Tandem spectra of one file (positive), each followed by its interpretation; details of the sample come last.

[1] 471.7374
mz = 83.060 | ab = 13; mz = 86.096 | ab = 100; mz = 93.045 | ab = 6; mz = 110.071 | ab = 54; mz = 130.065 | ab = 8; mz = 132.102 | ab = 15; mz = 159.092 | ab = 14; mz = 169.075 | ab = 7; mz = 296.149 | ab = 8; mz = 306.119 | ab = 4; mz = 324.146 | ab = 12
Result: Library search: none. No formula scored well. Low-mass fragments fit 159.092 C10H11N2+, 132.102 C6H14NO2+, 130.065 C9H8N+, 110.071 C5H8N3+, 93.045 C5H5N2+, 86.096 C5H12N+, 83.060 C4H7N2+.

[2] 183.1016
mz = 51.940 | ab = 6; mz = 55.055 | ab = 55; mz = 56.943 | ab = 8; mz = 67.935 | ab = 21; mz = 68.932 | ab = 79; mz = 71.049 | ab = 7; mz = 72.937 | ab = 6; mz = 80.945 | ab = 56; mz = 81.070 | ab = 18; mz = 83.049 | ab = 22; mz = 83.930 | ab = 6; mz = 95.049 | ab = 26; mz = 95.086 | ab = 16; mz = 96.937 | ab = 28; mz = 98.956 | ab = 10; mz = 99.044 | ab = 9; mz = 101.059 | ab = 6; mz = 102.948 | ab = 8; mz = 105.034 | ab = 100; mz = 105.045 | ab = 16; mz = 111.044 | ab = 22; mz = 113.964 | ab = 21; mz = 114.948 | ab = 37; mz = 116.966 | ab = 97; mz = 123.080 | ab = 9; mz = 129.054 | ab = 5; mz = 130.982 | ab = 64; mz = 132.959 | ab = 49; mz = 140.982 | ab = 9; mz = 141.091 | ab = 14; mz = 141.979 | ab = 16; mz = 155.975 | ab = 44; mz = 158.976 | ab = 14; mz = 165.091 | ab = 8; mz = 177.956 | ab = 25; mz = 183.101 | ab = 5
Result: Best ion formula, uncertain: C10H15O3+. Much of the strong signal is not assigned to this ion.

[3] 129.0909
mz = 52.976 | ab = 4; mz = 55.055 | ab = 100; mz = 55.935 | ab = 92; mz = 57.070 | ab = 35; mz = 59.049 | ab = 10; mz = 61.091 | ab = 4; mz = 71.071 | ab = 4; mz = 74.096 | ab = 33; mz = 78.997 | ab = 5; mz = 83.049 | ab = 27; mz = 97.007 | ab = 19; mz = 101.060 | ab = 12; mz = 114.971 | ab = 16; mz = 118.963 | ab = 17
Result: Likely formula C7H12O2 ([M+H]+, ion C7H13O2+).

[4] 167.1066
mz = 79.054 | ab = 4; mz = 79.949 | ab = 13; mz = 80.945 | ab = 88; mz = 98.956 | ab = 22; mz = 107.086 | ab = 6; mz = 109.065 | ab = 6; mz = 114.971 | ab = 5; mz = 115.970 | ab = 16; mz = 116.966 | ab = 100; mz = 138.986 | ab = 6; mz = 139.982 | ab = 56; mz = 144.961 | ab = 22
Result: Best ion formula, uncertain: C10H15O2+. Much of the strong signal is not assigned to this ion.

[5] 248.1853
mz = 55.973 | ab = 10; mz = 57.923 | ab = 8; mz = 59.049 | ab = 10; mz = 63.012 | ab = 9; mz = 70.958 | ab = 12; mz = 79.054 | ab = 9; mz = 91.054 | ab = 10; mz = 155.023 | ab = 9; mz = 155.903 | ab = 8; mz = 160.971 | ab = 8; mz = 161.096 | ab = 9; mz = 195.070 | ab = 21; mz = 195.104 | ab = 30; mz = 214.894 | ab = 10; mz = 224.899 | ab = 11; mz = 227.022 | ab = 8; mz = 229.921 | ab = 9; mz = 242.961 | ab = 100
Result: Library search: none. No formula scored well. Low-mass fragments fit 59.049 C3H7O+.

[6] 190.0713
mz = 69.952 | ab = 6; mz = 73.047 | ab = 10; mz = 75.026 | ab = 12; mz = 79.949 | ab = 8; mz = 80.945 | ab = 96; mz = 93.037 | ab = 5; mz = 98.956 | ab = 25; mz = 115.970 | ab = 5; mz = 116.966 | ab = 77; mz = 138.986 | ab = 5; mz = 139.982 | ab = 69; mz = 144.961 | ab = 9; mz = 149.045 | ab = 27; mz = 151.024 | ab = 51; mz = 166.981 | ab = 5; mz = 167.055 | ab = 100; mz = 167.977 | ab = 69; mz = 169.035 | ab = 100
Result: Likely siloxane background ion. (p = 0.95).

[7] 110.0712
mz = 53.039 | ab = 5 | label = C4H5+; mz = 55.018 | ab = 13; mz = 55.055 | ab = 100 | label = C4H7+; mz = 65.039 | ab = 5; mz = 82.036 | ab = 17; mz = 82.052 | ab = 5; mz = 83.049 | ab = 73; mz = 83.060 | ab = 74 | label = C4H7N2+; mz = 93.045 | ab = 47 | label = C5H5N2+; mz = 110.071 | ab = 47 | label = precursor
Result: Likely formula C5H7N3 ([M+H]+, ion C5H8N3+). (p = 0.88).

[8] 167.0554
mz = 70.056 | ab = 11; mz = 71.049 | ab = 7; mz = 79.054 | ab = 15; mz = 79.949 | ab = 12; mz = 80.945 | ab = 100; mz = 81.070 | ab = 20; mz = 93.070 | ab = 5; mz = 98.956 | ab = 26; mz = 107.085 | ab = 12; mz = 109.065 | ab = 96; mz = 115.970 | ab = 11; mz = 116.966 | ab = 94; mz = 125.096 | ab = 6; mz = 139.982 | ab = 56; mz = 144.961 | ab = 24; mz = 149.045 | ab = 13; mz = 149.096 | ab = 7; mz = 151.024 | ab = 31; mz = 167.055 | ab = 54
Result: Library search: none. No formula scored well. Losses from the precursor: H2O to 149.045.

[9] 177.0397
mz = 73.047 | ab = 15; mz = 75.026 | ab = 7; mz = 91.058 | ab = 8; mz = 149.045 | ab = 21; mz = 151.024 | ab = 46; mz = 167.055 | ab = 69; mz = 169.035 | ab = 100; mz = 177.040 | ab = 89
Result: Likely siloxane background ion. (p = 0.95).

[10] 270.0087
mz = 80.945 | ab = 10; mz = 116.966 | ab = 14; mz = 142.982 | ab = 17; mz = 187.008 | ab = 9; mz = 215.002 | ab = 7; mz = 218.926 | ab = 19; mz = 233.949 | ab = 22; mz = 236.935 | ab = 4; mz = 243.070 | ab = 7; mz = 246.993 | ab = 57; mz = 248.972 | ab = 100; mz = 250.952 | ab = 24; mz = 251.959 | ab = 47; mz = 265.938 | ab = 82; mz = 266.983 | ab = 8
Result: Likely inorganic or metal-containing ion. (p = 0.80).

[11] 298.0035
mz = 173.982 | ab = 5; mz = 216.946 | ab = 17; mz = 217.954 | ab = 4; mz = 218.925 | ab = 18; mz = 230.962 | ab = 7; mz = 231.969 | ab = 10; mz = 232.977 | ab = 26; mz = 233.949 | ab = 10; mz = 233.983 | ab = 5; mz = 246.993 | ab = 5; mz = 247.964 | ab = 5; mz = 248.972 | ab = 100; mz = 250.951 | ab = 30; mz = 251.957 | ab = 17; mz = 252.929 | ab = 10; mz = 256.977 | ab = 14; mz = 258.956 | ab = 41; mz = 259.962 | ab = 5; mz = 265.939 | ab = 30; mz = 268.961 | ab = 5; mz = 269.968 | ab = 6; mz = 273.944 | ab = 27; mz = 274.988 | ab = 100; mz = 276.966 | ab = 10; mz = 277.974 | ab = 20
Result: Likely inorganic or metal-containing ion. (p = 0.80).

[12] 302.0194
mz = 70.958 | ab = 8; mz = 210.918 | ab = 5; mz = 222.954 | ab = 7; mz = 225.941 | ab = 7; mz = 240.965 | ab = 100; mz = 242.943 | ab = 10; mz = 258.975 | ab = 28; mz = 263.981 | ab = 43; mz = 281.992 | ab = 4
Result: Likely inorganic or metal-containing ion. (p = 0.80).

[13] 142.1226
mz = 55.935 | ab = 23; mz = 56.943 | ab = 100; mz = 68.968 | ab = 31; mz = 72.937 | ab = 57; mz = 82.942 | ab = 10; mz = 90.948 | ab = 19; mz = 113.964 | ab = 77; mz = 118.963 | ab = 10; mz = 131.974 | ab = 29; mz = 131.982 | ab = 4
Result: Likely inorganic or metal-containing ion. (p = 0.80).

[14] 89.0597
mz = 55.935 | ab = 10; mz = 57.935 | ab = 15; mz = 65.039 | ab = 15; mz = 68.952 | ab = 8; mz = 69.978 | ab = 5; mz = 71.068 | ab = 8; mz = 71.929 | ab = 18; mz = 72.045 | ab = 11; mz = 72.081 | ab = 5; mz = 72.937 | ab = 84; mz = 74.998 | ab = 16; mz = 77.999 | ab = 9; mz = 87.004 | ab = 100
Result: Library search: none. No formula scored well.

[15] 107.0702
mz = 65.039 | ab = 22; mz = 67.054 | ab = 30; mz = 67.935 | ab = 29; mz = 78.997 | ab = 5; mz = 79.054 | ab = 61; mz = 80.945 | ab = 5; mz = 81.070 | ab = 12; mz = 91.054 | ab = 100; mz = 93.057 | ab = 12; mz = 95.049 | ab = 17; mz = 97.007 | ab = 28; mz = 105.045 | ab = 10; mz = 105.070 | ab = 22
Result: Best ion formula, uncertain: C4H11O3+. Much of the strong signal is not assigned to this ion.

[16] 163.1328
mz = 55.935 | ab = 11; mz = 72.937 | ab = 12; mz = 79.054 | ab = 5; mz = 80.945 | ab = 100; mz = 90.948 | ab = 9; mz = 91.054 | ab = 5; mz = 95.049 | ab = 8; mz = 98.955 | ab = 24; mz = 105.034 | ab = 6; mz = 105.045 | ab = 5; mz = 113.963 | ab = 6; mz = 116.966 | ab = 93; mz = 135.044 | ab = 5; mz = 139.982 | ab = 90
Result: Best ion formula, uncertain: C8H19O3+. Much of the strong signal is not assigned to this ion.
